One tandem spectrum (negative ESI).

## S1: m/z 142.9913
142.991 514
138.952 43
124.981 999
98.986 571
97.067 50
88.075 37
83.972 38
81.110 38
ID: Reads as inorganic or metal-containing ion.
